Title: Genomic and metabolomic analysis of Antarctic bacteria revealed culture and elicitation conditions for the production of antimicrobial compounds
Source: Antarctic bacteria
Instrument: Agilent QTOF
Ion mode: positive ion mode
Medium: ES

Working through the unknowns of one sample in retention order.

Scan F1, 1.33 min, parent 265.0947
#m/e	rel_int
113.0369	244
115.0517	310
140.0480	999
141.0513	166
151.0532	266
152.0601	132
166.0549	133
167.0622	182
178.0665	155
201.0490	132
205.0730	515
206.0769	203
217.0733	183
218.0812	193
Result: C16H13N2O2+; most likely C16H12N2O2 as [M+H]+. No structure assigned. This scan alone may not settle the call.
Peak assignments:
217.0733 C15H9N2+ (loss of CH4O2)
151.0532 C12H7+
140.0480 C10H6N+
113.0369 C9H5+
Ranked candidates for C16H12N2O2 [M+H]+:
Perlolyrine, OCc1ccc(-c2nccc3c2[nH]c2ccccc23)o1 0.35
OCc1ccc(-c2nccc3[nH]c4ccccc4c23)o1 0.06
none of these 0.59

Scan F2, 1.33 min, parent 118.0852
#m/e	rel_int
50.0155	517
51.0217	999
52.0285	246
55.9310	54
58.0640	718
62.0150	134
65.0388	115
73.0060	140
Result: Tentative composition C5H12NO2+. Likely class: Carboxylic acids and derivatives.
Peak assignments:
65.0388 C5H5+ (loss of 2 H2O + NH3)
58.0640 C3H8N+ (loss of C2H4O2)
51.0217 C4H3+ (loss of CH9NO2)

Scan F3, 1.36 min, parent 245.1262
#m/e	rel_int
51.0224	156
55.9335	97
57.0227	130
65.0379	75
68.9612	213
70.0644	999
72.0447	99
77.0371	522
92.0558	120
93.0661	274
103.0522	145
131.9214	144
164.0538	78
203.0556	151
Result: Tentative composition C14H17N2O2+.
Peak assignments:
93.0661 C2H9N2O2+
77.0371 C6H5+
72.0447 C3H6NO+
70.0644 C4H8N+
65.0379 C5H5+
51.0224 C4H3+
Ranked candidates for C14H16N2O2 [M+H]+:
cyclo(L-Phe-D-Pro), O=C1NC(Cc2ccccc2)C(=O)N2CCCC12 0.10
none of these 0.90

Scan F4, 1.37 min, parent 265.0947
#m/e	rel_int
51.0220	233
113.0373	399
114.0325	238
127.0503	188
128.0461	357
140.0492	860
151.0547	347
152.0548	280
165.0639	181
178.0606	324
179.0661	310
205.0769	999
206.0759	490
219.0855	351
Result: C16H13N2O2+; most likely C16H12N2O2 as [M+H]+. No structure assigned. This scan alone may not settle the call.
Peak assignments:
205.0769 C14H9N2+ (loss of C2H4O2)
165.0639 C8H9N2O2+
151.0547 C12H7+
140.0492 C10H6N+
127.0503 C5H7N2O2+
113.0373 C9H5+
51.0220 C4H3+
Ranked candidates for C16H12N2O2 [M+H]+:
Perlolyrine, OCc1ccc(-c2nccc3c2[nH]c2ccccc23)o1 0.34
none of these 0.66

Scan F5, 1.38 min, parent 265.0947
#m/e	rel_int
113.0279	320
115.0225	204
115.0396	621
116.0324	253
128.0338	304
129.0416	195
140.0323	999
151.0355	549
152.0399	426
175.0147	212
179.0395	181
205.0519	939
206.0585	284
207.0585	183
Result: The ion is C16H13N2O2+. This scan alone may not settle the call. Much of the strong signal is not assigned to this ion.

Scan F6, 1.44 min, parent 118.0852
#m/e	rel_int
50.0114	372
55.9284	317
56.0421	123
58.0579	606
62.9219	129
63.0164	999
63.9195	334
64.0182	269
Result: Tentative composition C5H12NO2+. Much of the strong signal is not assigned to this ion.

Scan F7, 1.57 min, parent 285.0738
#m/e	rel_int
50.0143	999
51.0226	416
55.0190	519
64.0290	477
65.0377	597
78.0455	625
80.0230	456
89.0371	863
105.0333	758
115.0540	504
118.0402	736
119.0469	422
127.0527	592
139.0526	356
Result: Small ions: 115.0540 C9H7+, 55.0190 C3H3O+. Candidate ion formulas, none certain: C11H14ClN4O3+ (score 0.08, explains 100%). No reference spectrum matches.

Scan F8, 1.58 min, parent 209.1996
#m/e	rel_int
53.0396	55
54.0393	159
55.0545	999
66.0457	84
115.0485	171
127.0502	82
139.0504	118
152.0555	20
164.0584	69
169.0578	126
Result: The ion is C13H25N2+. This scan alone may not settle the call.
Peak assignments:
55.0545 C4H7+
53.0396 C4H5+
Ranked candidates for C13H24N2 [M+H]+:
N,N'-dicyclohexylmethanimidamide, C(=NC1CCCCC1)NC1CCCCC1 0.13
none of these 0.87

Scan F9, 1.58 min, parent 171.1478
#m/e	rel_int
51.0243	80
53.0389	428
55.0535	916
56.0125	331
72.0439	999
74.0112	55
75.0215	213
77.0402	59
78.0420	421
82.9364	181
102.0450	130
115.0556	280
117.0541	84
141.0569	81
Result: C9H19N2O+; most likely C9H18N2O as [M+H]+. No structure assigned.
Peak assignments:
72.0439 C3H6NO+ (loss of C6H13N)
56.0125 C2H2NO+
55.0535 C4H7+
53.0389 C4H5+
51.0243 C4H3+

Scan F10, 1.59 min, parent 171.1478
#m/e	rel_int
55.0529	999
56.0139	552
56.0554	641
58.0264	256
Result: C9H19N2O+; most likely C9H18N2O as [M+H]+. No structure assigned.
Peak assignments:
56.0139 C2H2NO+
55.0529 C4H7+
Ranked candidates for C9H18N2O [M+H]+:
C=CC(C)C(=O)NCCCCN (in silico) 0.10
none of these 0.90

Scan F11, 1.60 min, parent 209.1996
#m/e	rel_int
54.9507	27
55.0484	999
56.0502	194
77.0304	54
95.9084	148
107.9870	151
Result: Tentative composition C13H25N2+. This scan alone may not settle the call. Much of the strong signal is not assigned to this ion.

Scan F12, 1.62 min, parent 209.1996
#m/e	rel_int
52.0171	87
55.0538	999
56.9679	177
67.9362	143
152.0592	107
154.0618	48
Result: The ion is C13H25N2+. This scan alone may not settle the call.
Peak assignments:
55.0538 C4H7+
52.0171 C3H2N+

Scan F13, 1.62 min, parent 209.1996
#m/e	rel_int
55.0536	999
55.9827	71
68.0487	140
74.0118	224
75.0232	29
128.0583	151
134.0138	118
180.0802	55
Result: The ion is C13H25N2+. This scan alone may not settle the call.
Peak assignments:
68.0487 C4H6N+
55.0536 C4H7+
Ranked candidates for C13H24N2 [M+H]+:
N,N'-dicyclohexylmethanimidamide, C(=NC1CCCCC1)NC1CCCCC1 0.11
none of these 0.89

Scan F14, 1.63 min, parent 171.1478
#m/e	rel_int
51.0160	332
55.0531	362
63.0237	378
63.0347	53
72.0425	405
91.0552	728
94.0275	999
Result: C9H19N2O+; most likely C9H18N2O as [M+H]+. No structure assigned. This scan alone may not settle the call.
Peak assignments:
91.0552 C7H7+ (loss of C2H12N2O)
72.0425 C3H6NO+ (loss of C6H13N)
63.0237 C5H3+
55.0531 C4H7+
Ranked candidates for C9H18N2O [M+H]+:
3-Cyclohexyl-1,1-dimethylurea, CN(C)C(=O)NC1CCCCC1 0.11
none of these 0.89

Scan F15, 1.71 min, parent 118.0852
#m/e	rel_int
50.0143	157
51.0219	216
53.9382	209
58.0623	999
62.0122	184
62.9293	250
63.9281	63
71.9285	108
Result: The ion is C5H12NO2+. This scan alone may not settle the call. Much of the strong signal is not assigned to this ion.

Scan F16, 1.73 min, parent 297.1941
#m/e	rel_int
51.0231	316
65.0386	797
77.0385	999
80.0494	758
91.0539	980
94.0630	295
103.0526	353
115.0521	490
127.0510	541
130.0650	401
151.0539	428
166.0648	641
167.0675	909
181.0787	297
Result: C19H25N2O+; most likely C19H24N2O as [M+H]+. No structure assigned.
Peak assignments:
166.0648 C12H8N+
151.0539 C12H7+
130.0650 C9H8N+
103.0526 C8H7+
91.0539 C7H7+
80.0494 C5H6N+
77.0385 C6H5+
65.0386 C5H5+
51.0231 C4H3+

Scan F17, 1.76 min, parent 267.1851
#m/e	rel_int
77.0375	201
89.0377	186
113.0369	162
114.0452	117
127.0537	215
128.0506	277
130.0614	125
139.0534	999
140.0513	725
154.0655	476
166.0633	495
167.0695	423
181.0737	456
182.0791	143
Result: Reads as calcium adduct ion (CaC14H29NO+).

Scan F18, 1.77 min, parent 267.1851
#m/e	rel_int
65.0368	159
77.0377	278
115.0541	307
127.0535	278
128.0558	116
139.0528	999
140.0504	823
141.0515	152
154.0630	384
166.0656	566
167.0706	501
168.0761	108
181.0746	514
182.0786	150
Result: Reads as calcium adduct ion (CaC14H29NO+).

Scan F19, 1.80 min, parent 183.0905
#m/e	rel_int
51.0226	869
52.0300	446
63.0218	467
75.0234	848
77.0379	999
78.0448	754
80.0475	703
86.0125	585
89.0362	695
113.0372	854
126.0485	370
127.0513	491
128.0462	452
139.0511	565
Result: The ion is C12H11N2+. This scan alone may not settle the call. Much of the strong signal is not assigned to this ion.

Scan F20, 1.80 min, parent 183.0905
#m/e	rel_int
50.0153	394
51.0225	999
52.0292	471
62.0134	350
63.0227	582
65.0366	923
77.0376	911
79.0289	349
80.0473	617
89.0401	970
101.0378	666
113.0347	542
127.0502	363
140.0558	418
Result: C12H11N2+; most likely C12H10N2 as [M+H]+. No structure assigned.

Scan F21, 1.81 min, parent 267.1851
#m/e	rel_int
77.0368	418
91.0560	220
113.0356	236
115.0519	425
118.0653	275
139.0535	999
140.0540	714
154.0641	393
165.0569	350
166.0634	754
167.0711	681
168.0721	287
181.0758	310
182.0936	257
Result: Reads as calcium adduct ion (CaC14H29NO+).

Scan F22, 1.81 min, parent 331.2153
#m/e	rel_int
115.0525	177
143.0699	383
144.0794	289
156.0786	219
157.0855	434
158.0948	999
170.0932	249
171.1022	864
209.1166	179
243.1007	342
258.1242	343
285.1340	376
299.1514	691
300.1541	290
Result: [M]+ of C23H27N2; best candidate, uncertain: CN1C(=CC2=[N+](C)c3ccccc3C2(C)C)C(C)(C)c2ccccc21. Much of the strong signal is not assigned to this ion.

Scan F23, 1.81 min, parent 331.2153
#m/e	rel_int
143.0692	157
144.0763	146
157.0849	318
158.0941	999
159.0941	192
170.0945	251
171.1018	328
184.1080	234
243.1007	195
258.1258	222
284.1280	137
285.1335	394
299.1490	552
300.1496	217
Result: Tentative composition C23H27N2+. This scan alone may not settle the call. Much of the strong signal is not assigned to this ion.

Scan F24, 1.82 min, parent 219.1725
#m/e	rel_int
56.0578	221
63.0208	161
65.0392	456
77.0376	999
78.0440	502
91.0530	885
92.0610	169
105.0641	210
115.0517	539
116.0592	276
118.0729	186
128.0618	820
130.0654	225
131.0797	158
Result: The ion is C15H23O+. This scan alone may not settle the call. Much of the strong signal is not assigned to this ion.

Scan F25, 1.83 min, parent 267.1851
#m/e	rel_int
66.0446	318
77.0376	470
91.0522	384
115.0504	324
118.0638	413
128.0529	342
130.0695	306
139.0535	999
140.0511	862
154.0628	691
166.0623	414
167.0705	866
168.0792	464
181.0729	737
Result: Reads as calcium adduct ion (CaC14H29NO+).

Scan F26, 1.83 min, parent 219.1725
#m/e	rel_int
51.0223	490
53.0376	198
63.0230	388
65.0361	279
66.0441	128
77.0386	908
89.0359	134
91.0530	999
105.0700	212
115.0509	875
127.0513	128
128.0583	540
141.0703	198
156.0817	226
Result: C15H23O+; most likely C15H22O as [M+H]+. No structure assigned. This scan alone may not settle the call.
Peak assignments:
105.0700 C8H9+
91.0530 C7H7+
77.0386 C6H5+
63.0230 C5H3+
53.0376 C4H5+
51.0223 C4H3+

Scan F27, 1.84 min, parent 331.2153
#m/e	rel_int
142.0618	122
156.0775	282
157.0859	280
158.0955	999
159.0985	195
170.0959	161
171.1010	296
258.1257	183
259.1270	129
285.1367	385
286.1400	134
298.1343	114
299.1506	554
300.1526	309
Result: Tentative composition C23H27N2+. This scan alone may not settle the call. Much of the strong signal is not assigned to this ion.

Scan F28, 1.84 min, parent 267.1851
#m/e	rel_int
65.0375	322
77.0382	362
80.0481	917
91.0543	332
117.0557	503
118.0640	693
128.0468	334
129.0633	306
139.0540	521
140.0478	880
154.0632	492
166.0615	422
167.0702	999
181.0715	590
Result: The ion is C18H23N2+. This scan alone may not settle the call.
Peak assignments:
154.0632 C11H8N+
140.0478 C10H6N+
139.0540 C11H7+
118.0640 C8H8N+
91.0543 C7H7+
80.0481 C5H6N+
77.0382 C6H5+
65.0375 C5H5+

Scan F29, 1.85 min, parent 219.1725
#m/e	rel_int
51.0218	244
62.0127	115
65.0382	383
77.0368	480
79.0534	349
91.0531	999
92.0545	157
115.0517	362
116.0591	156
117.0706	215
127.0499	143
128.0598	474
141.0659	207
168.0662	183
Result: The ion is C15H23O+. This scan alone may not settle the call.
Peak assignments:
117.0706 C9H9+
91.0531 C7H7+
79.0534 C6H7+
77.0368 C6H5+
65.0382 C5H5+
51.0218 C4H3+
